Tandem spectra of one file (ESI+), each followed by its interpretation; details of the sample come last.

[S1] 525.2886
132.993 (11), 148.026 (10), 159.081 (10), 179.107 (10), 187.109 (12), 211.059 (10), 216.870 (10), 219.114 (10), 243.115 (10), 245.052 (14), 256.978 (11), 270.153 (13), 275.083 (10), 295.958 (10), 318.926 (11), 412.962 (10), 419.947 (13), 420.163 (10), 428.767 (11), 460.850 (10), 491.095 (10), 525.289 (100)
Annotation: Tentative composition C22H46NaO12+. Another ion of the same compound would help confirm this. Eluted at 91 s.

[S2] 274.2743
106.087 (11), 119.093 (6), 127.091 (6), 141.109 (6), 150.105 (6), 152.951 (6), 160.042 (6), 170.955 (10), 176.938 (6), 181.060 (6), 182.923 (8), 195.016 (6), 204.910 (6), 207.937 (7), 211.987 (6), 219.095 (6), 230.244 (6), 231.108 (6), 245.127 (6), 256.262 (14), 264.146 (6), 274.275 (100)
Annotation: Tentative composition C16H36NO2+. Eluted at 118 s.

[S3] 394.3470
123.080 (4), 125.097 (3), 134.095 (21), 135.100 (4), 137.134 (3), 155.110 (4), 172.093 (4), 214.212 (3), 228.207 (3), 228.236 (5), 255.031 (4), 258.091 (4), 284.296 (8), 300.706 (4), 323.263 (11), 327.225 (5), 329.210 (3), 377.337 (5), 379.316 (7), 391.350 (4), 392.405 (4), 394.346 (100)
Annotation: Tentative composition C28H44N+. This scan alone may not settle the call. Eluted at 163 s.

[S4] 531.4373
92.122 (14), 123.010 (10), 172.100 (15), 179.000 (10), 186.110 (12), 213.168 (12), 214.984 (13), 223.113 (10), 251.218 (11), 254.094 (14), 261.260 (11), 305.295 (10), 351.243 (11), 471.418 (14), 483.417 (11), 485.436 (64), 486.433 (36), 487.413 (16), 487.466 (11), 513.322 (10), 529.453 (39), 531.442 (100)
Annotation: Neutral losses: CH2O2 to 485.436, C2H4O2 to 471.418. Eluted at 169 s.

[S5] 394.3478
97.061 (1), 101.060 (1), 106.062 (1), 107.086 (1, C8H11+), 113.065 (1), 127.075 (1), 134.096 (15, C9H12N+), 135.098 (2), 158.080 (1), 163.147 (1, C12H19+), 190.166 (1), 200.253 (1), 214.211 (1), 228.235 (2), 302.208 (1), 322.253 (3, C23H32N+ (C5H12 lost)), 323.257 (4), 324.260 (2), 333.230 (1), 373.260 (1), 392.355 (1), 394.348 (100, C28H44N+ (precursor))
Annotation: [M+H]+ of C28H43N; best candidate, uncertain: DODPA, CC(C)(C)CC(C)(C)c1ccc(Nc2ccc(C(C)(C)CC(C)(C)C)cc2)cc1. Class: Benzene and substituted derivatives. Confidence 0.54. Eluted at 170 s.
Ranked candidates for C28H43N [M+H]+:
- DODPA, CC(C)(C)CC(C)(C)c1ccc(Nc2ccc(C(C)(C)CC(C)(C)C)cc2)cc1, p=0.54
- CCC(C)CC(C)(C)c1ccc(Nc2ccc(C(C)(C)CC(C)(C)C)cc2)cc1, p=0.05
- something else, p=0.41

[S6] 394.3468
106.063 (2), 134.096 (12, C9H12N+), 135.102 (1), 135.126 (1), 140.152 (1), 172.100 (1), 181.084 (1), 195.191 (1), 228.232 (1), 242.253 (1), 247.908 (1), 253.184 (1), 281.213 (1), 322.251 (3, C23H32N+ (C5H12 lost)), 323.262 (2), 324.261 (1), 340.346 (1), 378.199 (1), 379.311 (2), 392.278 (1), 392.389 (1), 394.347 (100, C28H44N+ (precursor))
Annotation: [M+H]+ of C28H43N; best candidate, uncertain: DODPA, CC(C)(C)CC(C)(C)c1ccc(Nc2ccc(C(C)(C)CC(C)(C)C)cc2)cc1. Confidence 0.54. Eluted at 172 s.
Ranked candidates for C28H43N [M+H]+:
- DODPA, CC(C)(C)CC(C)(C)c1ccc(Nc2ccc(C(C)(C)CC(C)(C)C)cc2)cc1, p=0.54
- CCC(C)CC(C)(C)c1ccc(Nc2ccc(C(C)(C)CC(C)(C)C)cc2)cc1, p=0.06
- something else, p=0.40

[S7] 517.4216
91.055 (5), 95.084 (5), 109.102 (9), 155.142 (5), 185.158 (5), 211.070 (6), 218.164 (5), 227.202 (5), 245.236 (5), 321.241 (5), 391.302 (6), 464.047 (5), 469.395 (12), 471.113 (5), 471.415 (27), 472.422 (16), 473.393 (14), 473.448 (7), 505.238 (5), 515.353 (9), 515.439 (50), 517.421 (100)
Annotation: Neutral losses: CH2O2 to 471.415. Low-mass fragments fit 109.102 C8H13+. Eluted at 174 s.

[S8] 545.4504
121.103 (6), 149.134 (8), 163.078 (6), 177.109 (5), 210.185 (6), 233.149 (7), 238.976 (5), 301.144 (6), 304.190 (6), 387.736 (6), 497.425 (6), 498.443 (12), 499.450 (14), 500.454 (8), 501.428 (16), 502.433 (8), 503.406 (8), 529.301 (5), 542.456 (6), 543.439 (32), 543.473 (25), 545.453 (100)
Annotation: Neutral losses: C3H6 to 503.406, CH2O2 to 499.450. Low-mass fragments fit 149.134 C11H17+. Eluted at 174 s.

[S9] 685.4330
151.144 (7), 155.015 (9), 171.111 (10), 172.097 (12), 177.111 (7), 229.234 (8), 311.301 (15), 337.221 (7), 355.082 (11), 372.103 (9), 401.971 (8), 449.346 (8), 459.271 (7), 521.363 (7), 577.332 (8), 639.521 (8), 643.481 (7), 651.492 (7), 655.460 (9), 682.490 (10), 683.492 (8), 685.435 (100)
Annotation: Tentative composition C42H63NaO4P+. Another ion of the same compound would help confirm this. Eluted at 177 s.

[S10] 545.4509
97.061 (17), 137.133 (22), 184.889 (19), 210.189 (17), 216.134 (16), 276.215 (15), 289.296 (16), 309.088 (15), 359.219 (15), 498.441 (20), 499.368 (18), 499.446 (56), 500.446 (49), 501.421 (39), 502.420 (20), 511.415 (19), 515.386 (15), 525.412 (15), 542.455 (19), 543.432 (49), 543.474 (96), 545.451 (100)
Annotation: Neutral losses: CH2O2 to 499.446. Eluted at 179 s.

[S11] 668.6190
154.072 (6, C4H12NO5+), 169.156 (7), 182.005 (7), 189.135 (7), 190.112 (6), 209.125 (6), 223.074 (6), 223.123 (7), 283.099 (7), 283.264 (100, C18H35O2+), 284.265 (24), 311.296 (65, C20H39O2+), 311.347 (7), 312.299 (15), 353.175 (7), 384.226 (6), 434.370 (11), 479.320 (6), 497.268 (8), 507.431 (7), 666.772 (12), 668.618 (25, C41H82NO5+ (precursor))
Annotation: Tentative composition C41H82NO5+. Confidence 0.54. Eluted at 179 s.

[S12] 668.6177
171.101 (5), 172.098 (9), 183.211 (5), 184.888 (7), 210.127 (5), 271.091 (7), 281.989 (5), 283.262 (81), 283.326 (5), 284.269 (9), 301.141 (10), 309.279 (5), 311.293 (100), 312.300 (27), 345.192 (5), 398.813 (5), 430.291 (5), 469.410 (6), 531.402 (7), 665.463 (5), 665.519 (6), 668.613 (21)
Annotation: Ranked ion formulas (unconfirmed): C41H82NO5+ (71% of fragment height). The first would be C41H78O5 as [M+NH4]+. Under C41H82NO5+: peaks explained: 311.293 C20H39O2+, 309.279 C20H37O2+, 283.262 C18H35O2+, 183.211 C13H27+, 172.098 C8H14NO3+, 171.101 C9H15O3+. Eluted at 187 s.

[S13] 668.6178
109.111 (7), 118.978 (9), 158.079 (9), 184.892 (10), 227.879 (7), 271.153 (6, C14H23O5+), 273.265 (7), 283.263 (90, C18H35O2+), 283.329 (7), 284.267 (21), 297.299 (7), 301.135 (8), 306.900 (7), 311.294 (100, C20H39O2+), 312.297 (33), 356.075 (7), 365.218 (7), 369.741 (7), 408.220 (7), 531.431 (9), 626.341 (7), 668.623 (47, C41H82NO5+ (precursor))
Annotation: Tentative composition C41H82NO5+. Confidence 0.57. Eluted at 188 s.

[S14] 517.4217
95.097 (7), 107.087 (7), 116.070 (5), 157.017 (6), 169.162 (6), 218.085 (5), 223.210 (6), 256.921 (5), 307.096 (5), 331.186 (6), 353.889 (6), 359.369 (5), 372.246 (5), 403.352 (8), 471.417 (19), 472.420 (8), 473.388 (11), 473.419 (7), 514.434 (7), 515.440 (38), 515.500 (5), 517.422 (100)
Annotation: Neutral losses: CH2O2 to 471.417. Low-mass fragments fit 116.070 C5H10NO2+, 107.087 C8H11+. Eluted at 191 s.

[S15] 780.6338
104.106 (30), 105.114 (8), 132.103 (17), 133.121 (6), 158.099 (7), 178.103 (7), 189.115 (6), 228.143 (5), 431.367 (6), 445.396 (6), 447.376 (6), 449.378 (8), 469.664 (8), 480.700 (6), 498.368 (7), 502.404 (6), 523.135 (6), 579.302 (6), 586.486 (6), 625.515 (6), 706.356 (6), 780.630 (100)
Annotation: Tentative composition C46H86NO8+. Eluted at 196 s.

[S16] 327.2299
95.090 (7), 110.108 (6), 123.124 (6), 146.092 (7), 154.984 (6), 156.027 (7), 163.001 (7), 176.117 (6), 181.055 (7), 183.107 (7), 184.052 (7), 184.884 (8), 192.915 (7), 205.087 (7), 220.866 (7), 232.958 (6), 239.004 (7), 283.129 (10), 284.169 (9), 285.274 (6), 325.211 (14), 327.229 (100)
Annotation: Composition C20H32NaO2+; not identified further. Another ion of the same compound would help confirm this. Eluted at 402 s.

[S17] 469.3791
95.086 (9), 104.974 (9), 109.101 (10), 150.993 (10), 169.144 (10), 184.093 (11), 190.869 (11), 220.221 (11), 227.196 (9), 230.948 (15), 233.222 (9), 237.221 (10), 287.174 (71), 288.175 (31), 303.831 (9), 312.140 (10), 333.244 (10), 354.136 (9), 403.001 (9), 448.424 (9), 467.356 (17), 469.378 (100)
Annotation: No confident match or formula. Eluted at 403 s.

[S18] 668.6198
135.113 (5), 140.082 (4), 147.968 (5), 158.080 (5, C7H12NO3+), 193.092 (5), 198.107 (5), 233.225 (5, C17H29+), 276.169 (5), 280.230 (5, C17H30NO2+), 283.264 (100, C18H35O2+), 284.267 (17), 285.103 (4), 291.244 (6), 311.294 (95, C20H39O2+), 311.345 (5), 312.299 (17), 313.251 (5, C22H33O+), 363.254 (5), 469.330 (5), 503.440 (5), 594.701 (5), 668.617 (29, C41H82NO5+ (precursor))
Annotation: Tentative composition C41H82NO5+. Eluted at 406 s.

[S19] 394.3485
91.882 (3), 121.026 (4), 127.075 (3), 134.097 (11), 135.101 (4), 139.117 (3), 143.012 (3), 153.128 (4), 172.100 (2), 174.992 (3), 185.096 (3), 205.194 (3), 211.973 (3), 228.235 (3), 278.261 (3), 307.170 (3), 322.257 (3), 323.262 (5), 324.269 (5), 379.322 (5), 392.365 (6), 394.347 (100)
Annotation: Tentative composition C28H44N+. This scan alone may not settle the call. Eluted at 414 s.

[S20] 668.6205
103.112 (4), 107.092 (4), 123.884 (4), 128.983 (4), 179.009 (4), 185.016 (4), 203.085 (4), 220.874 (4), 230.963 (4), 281.300 (3), 283.264 (100, C18H35O2+), 284.265 (26), 301.203 (3), 309.278 (4), 311.295 (69, C20H39O2+), 312.302 (29), 431.395 (4), 556.080 (4), 599.437 (3), 665.490 (4), 666.478 (5), 668.622 (29, C41H82NO5+ (precursor))
Annotation: Tentative composition C41H82NO5+. Eluted at 415 s.

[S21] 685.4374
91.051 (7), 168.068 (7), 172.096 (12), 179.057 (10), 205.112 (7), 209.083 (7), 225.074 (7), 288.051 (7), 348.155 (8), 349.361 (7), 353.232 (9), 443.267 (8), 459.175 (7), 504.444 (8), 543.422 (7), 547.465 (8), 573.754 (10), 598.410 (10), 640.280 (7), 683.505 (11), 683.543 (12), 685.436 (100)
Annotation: Tentative composition C42H63NaO4P+. Another ion of the same compound would help confirm this. Eluted at 415 s.

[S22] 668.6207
113.006 (4), 141.064 (5), 172.125 (4), 269.251 (5, C17H33O2+), 282.114 (4), 283.264 (100, C18H35O2+), 284.266 (27), 285.318 (6, C19H41O+), 311.109 (5), 311.296 (76, C20H39O2+), 312.300 (14), 313.291 (6, C23H37+), 341.202 (4), 371.270 (5), 386.119 (4), 424.224 (4), 469.373 (6), 470.379 (6, C27H52NO5+), 499.403 (5), 653.488 (5), 665.333 (4), 668.617 (36, C41H82NO5+ (precursor))
Annotation: Tentative composition C41H82NO5+. Eluted at 416 s.

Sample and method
Instrument: maXis
Study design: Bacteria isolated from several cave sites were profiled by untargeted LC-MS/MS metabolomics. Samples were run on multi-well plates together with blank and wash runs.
Run type: blank
Study: Cave Bacteria Metabolic Profiling
Accession: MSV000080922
